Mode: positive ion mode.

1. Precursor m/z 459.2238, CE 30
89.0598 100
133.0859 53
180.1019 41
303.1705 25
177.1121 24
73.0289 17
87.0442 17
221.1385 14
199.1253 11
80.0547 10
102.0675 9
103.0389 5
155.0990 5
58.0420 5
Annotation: Low-mass fragments fit 133.0859 C6H13O3+, 103.0389 C4H7O3+, 89.0598 C4H9O2+, 87.0442 C4H7O2+, 73.0289 C3H5O2+. The spectrum may be mixed. Retention 8.4 min.

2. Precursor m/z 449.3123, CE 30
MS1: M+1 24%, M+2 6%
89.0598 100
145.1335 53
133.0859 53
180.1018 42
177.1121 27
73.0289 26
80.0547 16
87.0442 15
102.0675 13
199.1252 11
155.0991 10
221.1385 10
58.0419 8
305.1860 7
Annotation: Low-mass fragments fit 145.1335 C7H17N2O+, 133.0859 C6H13O3+, 89.0598 C4H9O2+, 87.0442 C4H7O2+, 73.0289 C3H5O2+. Retention 8.4 min.

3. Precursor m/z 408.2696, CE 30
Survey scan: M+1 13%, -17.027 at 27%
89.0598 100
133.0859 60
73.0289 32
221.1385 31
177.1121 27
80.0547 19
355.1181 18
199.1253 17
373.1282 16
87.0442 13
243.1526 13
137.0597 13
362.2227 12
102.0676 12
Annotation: Low-mass fragments fit 133.0859 C6H13O3+, 89.0598 C4H9O2+, 87.0442 C4H7O2+, 73.0289 C3H5O2+. Retention 8.4 min.

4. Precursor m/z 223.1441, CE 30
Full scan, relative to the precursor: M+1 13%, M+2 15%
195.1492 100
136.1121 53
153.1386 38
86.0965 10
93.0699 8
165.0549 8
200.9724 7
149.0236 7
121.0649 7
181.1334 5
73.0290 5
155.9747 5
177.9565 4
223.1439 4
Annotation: Mass differences fit CO to 195.1492. Fragment formulas: 195.1492 C11H19N2O+, 153.1386 C9H17N2+, 136.1121 C9H14N+. Best ion formula, uncertain: C12H19N2O2+. Retention 8.3 min.

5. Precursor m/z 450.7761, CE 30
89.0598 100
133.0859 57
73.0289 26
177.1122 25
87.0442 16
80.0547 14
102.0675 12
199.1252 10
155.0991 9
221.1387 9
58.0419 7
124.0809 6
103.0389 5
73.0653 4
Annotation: Low-mass fragments fit 133.0859 C6H13O3+, 89.0598 C4H9O2+, 87.0442 C4H7O2+, 73.0289 C3H5O2+. The spectrum may be mixed. Retention 8.3 min.

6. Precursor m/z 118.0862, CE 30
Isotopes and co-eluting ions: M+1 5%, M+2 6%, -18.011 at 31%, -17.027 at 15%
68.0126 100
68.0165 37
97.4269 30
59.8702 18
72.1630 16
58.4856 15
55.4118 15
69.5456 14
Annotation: Best ion formula, uncertain: C5H12NO2+. Much of the strong signal is not assigned to this ion. Retention 8.4 min.

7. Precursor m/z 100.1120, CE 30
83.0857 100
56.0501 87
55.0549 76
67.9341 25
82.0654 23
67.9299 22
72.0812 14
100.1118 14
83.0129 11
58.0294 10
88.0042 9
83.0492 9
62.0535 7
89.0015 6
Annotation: Mass differences fit NH3 to 83.0857, C2H7N to 55.0549. Best ion formula, uncertain: C6H14N+. This spectrum alone may not be enough to confirm it. The spectrum may be mixed. Retention 8.4 min.
Structure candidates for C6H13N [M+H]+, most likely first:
Cyclohexylamine, NC1CCCCC1 42%
none of these 58%

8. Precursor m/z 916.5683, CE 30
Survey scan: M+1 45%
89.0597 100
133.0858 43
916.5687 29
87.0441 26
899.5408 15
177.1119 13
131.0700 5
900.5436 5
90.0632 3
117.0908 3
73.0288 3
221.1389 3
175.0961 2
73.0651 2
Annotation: Mass differences fit NH3 to 899.5408. Assigned ions: 899.5408 C40H83O21+, 177.1119 C8H17O4+, 133.0858 C6H13O3+, 131.0700 C6H11O3+, 89.0597 C4H9O2+, 87.0441 C4H7O2+. Likely OCCOCCOCCOCCOCCOCCOCCOCCOCCOCCOCCOCCOCCOCCOCCOCCOCCOCCOCCOCCO (C40H82O21, [M+NH4]+). Class: Organooxygen compounds. Retention 8.4 min.
Structure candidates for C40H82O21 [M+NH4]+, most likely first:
OCCOCCOCCOCCOCCOCCOCCOCCOCCOCCOCCOCCOCCOCCOCCOCCOCCOCCOCCOCCO 76%
none of these 24%

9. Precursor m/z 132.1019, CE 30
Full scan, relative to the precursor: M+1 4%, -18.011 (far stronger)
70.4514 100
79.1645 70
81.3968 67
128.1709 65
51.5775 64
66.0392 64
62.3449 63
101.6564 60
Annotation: Best ion formula, uncertain: C6H14NO2+. This scan alone may not settle the call. Much of the strong signal is not assigned to this ion. Retention 8.4 min.

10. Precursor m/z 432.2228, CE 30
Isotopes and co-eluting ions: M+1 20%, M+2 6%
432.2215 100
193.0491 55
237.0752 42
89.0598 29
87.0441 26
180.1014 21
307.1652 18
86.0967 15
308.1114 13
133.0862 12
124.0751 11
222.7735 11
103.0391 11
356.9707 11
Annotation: Peaks explained: 237.0752 C12H13O5+, 193.0491 C10H9O4+, 89.0598 C4H9O2+. Best ion formula, uncertain: C20H34NO9+. Retention 8.4 min.

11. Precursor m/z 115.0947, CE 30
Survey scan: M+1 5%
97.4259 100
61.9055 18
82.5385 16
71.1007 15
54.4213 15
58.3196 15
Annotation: Best ion formula, uncertain: C6H12NO+. What was isolated is the M+1 isotope of that ion. Retention 8.4 min.

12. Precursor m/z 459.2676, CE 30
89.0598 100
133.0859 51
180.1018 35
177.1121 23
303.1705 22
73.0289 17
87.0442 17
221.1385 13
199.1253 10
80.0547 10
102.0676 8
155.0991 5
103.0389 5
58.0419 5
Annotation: Low-mass fragments fit 133.0859 C6H13O3+, 103.0389 C4H7O3+, 89.0598 C4H9O2+, 87.0442 C4H7O2+, 73.0289 C3H5O2+. Formula candidates: C20H40N2NaO8+, score 0.22. The spectrum may be mixed. Retention 8.4 min.

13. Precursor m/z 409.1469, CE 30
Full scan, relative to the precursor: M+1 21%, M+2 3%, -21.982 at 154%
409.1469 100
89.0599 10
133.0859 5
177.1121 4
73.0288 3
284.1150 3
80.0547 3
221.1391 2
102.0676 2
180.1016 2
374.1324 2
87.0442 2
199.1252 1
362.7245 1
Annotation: Low-mass fragments fit 133.0859 C6H13O3+, 89.0599 C4H9O2+, 87.0442 C4H7O2+, 73.0288 C3H5O2+. Retention 8.4 min.

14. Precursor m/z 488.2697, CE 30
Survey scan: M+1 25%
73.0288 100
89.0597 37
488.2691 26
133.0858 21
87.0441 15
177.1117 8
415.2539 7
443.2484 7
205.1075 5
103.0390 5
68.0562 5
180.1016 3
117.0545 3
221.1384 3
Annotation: Fragment formulas: 133.0858 C6H13O3+, 89.0597 C4H9O2+, 73.0288 C3H5O2+. Best ion formula, uncertain: C20H42NO12+. Retention 8.4 min.
Structure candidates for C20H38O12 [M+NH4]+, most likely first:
O=COCCOCCOCCOCCOCCOCCOCCOCCOCCOC=O (in silico) 12%
O=C(O)CCOCCOCCOCCOCCOCCOCCOCCOCCC(=O)O 7%
none of these 81%

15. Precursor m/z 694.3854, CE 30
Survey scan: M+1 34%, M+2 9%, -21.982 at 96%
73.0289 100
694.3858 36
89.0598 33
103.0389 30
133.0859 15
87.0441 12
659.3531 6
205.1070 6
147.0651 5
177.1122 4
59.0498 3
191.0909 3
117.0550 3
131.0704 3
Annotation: Peaks explained: 133.0859 C6H13O3+, 103.0389 C4H7O3+, 89.0598 C4H9O2+, 73.0289 C3H5O2+. Ion C29H60NO17+, likely [M+NH4]+ of C29H56O17; structure open. Retention 8.4 min.
Structure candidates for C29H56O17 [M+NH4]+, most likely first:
COC(=O)COCCOCCOCCOCCOCCOCCOCCOCCOCCOCCOCCOCCOCC(=O)O 14%
O=COCCOCCOCCOCCOCCOCCOCCOCCOCCOCCOCCOCCOCCOCC(=O)O (in silico) 7%
none of these 79%

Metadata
Instrument: Thermo Scientific Q Exactive Plus
